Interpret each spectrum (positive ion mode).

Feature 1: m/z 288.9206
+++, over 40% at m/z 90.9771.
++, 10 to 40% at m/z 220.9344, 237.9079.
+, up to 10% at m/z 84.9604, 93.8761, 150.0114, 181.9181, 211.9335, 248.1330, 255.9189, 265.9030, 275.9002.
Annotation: Reads as inorganic or metal-containing ion. Estimated probability 0.80. Elutes at 338 s.

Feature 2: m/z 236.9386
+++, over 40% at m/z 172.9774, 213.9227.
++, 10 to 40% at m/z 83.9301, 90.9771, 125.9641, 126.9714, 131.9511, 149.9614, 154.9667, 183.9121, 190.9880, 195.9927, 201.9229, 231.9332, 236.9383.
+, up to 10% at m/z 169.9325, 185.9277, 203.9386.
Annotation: Reads as inorganic or metal-containing ion. Estimated probability 0.80. Elutes at 347 s.

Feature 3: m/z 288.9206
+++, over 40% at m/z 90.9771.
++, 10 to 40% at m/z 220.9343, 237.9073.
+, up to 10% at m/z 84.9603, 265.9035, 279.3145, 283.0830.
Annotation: Reads as inorganic or metal-containing ion. Estimated probability 0.80. Elutes at 344 s.

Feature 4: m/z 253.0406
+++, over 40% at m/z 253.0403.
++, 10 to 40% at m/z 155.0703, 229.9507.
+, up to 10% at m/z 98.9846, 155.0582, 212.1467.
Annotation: Composition C12H10N2NaOS+; not identified further. Another ion of the same compound would help confirm this. Elutes at 340 s.

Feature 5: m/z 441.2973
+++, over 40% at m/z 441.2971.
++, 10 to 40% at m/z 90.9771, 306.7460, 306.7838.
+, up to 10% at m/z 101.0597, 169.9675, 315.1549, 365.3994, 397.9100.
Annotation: Tentative composition C26H42NaO4+. This scan alone may not settle the call. Elutes at 339 s.

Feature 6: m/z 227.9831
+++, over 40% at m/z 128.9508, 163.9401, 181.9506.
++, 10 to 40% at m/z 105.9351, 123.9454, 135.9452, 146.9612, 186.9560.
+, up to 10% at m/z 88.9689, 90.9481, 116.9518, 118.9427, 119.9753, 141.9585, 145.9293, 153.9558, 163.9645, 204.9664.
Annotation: Reads as inorganic or metal-containing ion. Estimated probability 0.80. Elutes at 338 s.

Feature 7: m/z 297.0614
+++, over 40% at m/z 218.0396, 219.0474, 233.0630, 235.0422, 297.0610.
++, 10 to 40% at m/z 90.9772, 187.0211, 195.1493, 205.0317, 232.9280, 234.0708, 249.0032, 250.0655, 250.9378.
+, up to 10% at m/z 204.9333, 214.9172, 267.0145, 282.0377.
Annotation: Tentative composition C14H17O3S2+. Estimated probability 0.67. Elutes at 343 s.
Peak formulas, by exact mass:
  297.0610 precursor
  267.0145 C12H11O3S2+ (C2H6 lost)
  250.0655 C13H14O3S+•
  249.0032 C12H9O2S2+ (C2H8O lost)
  235.0422 C12H11O3S+ (C2H6S lost)
  234.0708 C13H14O2S+•
  233.0630 C13H13O2S+ (CH4OS lost)
  219.0474 C12H11O2S+ (C2H6OS lost)
  218.0396 C12H10O2S+•
  205.0317 C11H9O2S+ (C3H8OS lost)
  187.0211 C11H7OS+

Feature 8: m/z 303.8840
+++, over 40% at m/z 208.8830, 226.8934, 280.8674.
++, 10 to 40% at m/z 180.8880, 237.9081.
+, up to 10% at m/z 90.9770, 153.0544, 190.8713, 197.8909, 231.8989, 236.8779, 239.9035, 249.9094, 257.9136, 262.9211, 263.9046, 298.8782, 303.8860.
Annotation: Reads as inorganic or metal-containing ion. Estimated probability 0.80. Elutes at 345 s.

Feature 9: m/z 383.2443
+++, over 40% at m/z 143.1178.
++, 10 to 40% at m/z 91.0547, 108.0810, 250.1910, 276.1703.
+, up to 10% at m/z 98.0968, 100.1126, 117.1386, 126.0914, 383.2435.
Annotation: [M+H]+ of C22H30N4O2, probably 1-benzyl-3-[6-(benzylcarbamoylamino)hexyl]urea, O=C(NCCCCCCNC(=O)NCc1ccccc1)NCc1ccccc1. Class: Benzene and substituted derivatives. Estimated probability 0.74. Elutes at 340 s.
Peak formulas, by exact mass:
  383.2435 precursor
  276.1703 C15H22N3O2+ (*C(=O)NCCCCCCNC(=O)NCc1ccccc1)
  250.1910 C14H24N3O+ (*NCCCCCCNC(=O)NCc1ccccc1)
  143.1178 C7H15N2O+
  126.0914 C7H12NO+
  108.0810 C7H10N+ (*NCc1ccccc1)
  91.0547 C7H7+ benzyl/tropylium
Candidates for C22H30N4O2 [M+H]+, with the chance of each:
  1-benzyl-3-[6-(benzylcarbamoylamino)hexyl]urea, O=C(NCCCCCCNC(=O)NCc1ccccc1)NCc1ccccc1 (0.74)
  none of these (0.26)

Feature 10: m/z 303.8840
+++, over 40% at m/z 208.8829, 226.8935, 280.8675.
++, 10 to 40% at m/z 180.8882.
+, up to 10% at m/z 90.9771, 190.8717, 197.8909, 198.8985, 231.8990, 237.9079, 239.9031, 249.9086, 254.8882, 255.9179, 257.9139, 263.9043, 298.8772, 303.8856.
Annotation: Reads as inorganic or metal-containing ion. Estimated probability 0.80. Elutes at 340 s.

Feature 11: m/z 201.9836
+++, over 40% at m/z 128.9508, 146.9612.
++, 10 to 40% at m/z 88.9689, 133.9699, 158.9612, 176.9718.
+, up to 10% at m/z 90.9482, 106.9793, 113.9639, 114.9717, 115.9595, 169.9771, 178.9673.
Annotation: Reads as inorganic or metal-containing ion. Estimated probability 0.80. Elutes at 341 s.

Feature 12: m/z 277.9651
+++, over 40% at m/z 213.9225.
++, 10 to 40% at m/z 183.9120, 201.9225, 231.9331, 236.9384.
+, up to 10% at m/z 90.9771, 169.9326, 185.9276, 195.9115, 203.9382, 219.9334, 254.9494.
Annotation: Reads as inorganic or metal-containing ion. Estimated probability 0.80. Elutes at 341 s.

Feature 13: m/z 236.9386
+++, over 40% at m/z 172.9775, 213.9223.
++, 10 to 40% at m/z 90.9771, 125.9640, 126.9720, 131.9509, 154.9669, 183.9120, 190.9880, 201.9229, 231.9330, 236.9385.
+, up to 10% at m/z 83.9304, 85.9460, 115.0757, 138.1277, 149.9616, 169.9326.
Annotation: Reads as inorganic or metal-containing ion. Estimated probability 0.80. Elutes at 342 s.

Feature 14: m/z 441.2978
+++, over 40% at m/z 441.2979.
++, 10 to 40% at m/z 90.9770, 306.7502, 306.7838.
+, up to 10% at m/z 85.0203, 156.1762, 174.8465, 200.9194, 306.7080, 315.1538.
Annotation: Tentative composition C26H42NaO4+. This scan alone may not settle the call. Elutes at 345 s.

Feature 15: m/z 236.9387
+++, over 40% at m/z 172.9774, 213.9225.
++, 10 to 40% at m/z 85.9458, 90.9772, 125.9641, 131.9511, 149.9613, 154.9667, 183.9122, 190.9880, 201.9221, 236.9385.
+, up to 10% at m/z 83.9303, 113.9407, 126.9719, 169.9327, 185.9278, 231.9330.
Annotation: Reads as inorganic or metal-containing ion. Estimated probability 0.80. Elutes at 336 s.

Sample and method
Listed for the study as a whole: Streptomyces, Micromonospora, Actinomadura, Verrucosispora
Mass spectrometer: Q Exactive
This injection: material: bacterial culture crude extract; strain: PTE-085; time: 7 days; medium: medium A1; method: Q Exactive, C18, positive mode; extract: ethyl acetate
Project: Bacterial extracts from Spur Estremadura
